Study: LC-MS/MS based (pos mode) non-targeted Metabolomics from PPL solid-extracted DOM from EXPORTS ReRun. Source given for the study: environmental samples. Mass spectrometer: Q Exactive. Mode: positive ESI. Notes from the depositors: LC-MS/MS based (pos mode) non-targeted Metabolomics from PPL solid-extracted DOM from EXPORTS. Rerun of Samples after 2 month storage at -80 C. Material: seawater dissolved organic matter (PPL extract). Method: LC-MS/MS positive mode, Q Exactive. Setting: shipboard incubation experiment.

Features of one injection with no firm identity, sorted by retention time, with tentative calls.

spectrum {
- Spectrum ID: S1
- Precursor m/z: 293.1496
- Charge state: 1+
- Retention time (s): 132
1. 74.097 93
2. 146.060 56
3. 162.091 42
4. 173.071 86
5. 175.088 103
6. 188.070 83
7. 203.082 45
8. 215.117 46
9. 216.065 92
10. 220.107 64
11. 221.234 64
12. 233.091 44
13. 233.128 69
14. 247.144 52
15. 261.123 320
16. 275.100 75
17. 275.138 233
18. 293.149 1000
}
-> C15H21N2O4+; most likely C15H20N2O4 as [M+H]+. No structure assigned.

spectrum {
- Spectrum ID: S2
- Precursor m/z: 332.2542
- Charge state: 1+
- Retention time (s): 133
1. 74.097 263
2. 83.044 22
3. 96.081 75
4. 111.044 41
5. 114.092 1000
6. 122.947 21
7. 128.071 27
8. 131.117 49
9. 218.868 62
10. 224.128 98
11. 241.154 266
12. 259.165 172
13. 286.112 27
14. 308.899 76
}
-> Tentative composition C16H34N3O4+.

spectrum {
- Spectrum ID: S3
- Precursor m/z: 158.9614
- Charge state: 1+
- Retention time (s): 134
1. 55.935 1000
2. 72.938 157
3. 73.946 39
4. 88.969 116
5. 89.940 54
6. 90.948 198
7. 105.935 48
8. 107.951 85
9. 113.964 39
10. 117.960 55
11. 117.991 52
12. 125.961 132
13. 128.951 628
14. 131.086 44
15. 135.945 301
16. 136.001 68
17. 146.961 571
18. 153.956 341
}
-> Likely inorganic or metal-containing ion.

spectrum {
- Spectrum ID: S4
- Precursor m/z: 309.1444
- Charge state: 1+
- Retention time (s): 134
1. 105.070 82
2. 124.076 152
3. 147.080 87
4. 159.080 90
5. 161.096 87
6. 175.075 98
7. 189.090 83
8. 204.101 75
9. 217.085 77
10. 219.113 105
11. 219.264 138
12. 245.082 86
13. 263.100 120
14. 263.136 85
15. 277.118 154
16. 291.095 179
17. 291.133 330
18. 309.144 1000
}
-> The ion is C15H21N2O5+.

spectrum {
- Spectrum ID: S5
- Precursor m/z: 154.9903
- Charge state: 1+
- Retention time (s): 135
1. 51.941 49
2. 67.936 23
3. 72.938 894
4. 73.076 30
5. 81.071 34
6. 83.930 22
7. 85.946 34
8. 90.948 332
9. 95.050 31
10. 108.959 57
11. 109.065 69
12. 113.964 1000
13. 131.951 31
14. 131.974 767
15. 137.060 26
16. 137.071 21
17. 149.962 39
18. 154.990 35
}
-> Likely inorganic or metal-containing ion.

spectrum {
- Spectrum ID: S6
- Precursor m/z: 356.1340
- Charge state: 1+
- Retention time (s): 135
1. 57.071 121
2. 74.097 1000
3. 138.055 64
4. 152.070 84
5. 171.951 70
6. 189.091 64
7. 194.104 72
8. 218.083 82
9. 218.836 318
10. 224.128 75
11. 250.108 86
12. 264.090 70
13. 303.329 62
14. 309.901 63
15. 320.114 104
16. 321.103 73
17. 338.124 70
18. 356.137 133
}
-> C16H22NO8+; most likely C16H21NO8 as [M+H]+. No structure assigned. A better scan would help confirm this.

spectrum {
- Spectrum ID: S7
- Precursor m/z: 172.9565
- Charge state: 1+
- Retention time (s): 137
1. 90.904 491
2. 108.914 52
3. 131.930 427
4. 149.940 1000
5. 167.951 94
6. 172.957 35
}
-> Likely inorganic or metal-containing ion.

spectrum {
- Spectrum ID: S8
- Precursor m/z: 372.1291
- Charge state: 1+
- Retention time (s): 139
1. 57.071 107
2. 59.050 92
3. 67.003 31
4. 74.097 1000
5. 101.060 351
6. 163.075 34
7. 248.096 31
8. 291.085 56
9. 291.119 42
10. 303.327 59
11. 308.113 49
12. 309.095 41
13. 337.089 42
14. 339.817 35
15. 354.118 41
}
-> Tentative composition C16H22NO9+.

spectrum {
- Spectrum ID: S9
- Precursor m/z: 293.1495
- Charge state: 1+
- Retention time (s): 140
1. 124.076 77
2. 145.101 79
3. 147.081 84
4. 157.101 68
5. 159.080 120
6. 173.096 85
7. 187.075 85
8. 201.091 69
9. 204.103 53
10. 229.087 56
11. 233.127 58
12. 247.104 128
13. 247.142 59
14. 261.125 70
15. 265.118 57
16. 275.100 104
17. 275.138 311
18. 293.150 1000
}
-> C15H21N2O4+; most likely C15H20N2O4 as [M+H]+. No structure assigned. A better scan would help confirm this.

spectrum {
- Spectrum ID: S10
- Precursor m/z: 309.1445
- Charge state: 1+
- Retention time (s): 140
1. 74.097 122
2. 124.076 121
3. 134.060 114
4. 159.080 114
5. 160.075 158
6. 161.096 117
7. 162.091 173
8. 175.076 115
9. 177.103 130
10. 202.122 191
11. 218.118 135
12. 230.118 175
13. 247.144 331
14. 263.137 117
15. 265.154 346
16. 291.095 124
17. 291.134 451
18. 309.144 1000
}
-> Main product ions: 230.118 C14H16NO2+, 202.122 C13H16NO+, 162.091 C10H12NO+, 160.075 C10H10NO+. The ion is C15H21N2O5+.

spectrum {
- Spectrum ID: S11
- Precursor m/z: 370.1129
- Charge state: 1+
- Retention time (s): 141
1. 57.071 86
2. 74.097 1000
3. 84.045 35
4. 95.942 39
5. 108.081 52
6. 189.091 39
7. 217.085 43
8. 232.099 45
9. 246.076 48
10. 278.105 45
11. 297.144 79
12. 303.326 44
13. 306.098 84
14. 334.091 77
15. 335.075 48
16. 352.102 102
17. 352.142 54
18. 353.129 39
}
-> Tentative composition C16H20NO9+. A better scan would help confirm this.

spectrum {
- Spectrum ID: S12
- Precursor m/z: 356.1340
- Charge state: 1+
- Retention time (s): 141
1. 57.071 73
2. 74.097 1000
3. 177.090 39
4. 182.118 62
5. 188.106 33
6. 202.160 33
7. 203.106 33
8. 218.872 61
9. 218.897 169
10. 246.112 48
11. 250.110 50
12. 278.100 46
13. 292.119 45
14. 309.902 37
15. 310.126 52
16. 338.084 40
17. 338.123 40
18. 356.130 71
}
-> The ion is C16H22NO8+. A better scan would help confirm this.

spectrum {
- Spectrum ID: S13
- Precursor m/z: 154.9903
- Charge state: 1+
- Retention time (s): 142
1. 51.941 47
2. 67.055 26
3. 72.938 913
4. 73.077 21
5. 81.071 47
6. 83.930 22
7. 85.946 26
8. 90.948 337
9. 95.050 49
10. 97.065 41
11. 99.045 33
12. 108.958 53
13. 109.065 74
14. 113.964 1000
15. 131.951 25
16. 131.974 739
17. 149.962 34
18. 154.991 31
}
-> Likely inorganic or metal-containing ion.

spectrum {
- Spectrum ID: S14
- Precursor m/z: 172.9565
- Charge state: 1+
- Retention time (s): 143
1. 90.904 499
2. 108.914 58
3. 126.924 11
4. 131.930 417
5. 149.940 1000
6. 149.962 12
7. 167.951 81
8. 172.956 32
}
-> Likely inorganic or metal-containing ion.

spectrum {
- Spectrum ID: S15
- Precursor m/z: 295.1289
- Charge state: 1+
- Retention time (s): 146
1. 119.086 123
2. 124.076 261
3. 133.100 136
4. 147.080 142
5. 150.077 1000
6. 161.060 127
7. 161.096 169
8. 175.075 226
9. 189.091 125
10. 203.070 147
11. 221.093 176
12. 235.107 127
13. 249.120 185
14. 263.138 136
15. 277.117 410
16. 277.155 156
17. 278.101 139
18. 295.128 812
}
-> Fragment formulas: 175.075 C11H11O2+, 150.077 C5H12NO4+, 124.076 C7H10NO+. Tentative composition C14H19N2O5+.
Chance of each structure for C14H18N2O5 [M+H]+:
NC(=O)CCC(NC(Cc1ccccc1)C(=O)O)C(=O)O 40%
none of these 60%

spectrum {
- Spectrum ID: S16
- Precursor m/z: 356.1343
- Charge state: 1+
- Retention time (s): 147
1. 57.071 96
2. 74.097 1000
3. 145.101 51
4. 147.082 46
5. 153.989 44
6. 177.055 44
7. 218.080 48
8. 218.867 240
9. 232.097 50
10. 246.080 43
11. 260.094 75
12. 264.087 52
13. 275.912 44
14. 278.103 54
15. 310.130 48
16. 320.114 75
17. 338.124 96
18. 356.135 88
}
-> Tentative composition C16H22NO8+.

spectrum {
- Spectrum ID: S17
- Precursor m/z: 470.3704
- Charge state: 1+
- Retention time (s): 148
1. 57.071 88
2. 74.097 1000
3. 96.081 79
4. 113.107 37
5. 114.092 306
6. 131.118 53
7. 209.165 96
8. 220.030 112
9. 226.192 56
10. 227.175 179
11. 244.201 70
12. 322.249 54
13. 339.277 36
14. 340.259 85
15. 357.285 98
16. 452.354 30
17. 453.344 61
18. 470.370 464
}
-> C24H48N5O4+; most likely C24H47N5O4 as [M+H]+. No structure assigned.
Chance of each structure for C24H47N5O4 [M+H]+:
NCCCCCC(=O)NCCCCCC(=O)NCCCCCC(=O)NCCCCCC(N)=O (in silico) 15%
none of these 85%

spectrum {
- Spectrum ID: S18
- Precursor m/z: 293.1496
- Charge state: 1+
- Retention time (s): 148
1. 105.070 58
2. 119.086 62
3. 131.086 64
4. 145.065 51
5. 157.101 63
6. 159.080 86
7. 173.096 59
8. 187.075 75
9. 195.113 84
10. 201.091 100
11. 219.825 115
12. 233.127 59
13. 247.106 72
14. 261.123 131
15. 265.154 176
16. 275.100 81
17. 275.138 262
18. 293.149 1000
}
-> Fragments: 261.123 C14H17N2O3+, 201.091 C13H13O2+, 195.113 C10H15N2O2+, 159.080 C11H11O+. Tentative composition C15H21N2O4+.

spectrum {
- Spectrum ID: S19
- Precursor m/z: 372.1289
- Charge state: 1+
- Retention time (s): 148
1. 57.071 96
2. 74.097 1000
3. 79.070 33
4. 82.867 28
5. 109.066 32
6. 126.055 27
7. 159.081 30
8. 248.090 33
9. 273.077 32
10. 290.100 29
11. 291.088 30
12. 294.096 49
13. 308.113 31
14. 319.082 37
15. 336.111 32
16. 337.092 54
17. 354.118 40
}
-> The ion is C16H22NO9+. A better scan would help confirm this.

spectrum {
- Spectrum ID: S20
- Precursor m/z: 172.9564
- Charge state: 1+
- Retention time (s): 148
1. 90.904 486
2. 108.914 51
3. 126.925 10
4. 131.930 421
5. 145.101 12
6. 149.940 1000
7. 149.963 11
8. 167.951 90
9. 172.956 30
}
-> Likely inorganic or metal-containing ion.

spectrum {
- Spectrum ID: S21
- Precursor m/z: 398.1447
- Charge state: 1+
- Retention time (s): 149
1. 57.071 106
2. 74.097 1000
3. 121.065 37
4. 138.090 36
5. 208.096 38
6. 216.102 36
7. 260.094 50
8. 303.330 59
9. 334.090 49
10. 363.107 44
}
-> Tentative composition C18H24NO9+. A better scan would help confirm this.

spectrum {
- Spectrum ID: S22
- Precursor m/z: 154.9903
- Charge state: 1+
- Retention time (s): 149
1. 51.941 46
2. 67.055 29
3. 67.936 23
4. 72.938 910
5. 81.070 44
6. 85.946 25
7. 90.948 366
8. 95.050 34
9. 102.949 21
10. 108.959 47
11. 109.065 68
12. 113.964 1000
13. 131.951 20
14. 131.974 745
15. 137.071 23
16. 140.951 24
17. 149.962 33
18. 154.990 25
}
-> Likely inorganic or metal-containing ion.

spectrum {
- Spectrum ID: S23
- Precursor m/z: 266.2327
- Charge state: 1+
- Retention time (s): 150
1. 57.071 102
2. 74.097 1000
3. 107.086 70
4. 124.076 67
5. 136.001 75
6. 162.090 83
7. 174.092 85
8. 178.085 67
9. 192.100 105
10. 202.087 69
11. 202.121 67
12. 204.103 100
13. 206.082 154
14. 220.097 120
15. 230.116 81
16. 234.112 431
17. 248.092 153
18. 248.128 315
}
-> Tentative composition C13H32NO4+. The call may need more than this one scan.

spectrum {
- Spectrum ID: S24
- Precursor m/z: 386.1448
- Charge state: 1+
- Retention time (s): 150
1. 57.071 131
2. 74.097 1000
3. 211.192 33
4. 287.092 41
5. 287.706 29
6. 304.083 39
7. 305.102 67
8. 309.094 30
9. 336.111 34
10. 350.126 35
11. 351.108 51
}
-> Tentative composition C17H24NO9+. A better scan would help confirm this.

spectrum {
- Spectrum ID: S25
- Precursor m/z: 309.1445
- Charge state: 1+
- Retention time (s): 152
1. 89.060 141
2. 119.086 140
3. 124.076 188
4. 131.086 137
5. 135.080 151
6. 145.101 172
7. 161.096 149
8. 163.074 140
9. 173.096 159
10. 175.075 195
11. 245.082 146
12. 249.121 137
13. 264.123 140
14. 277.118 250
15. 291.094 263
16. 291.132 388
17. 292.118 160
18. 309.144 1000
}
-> Peaks explained: 277.118 C14H17N2O4+, 175.075 C11H11O2+, 145.101 C11H13+, 124.076 C7H10NO+. Tentative composition C15H21N2O5+.
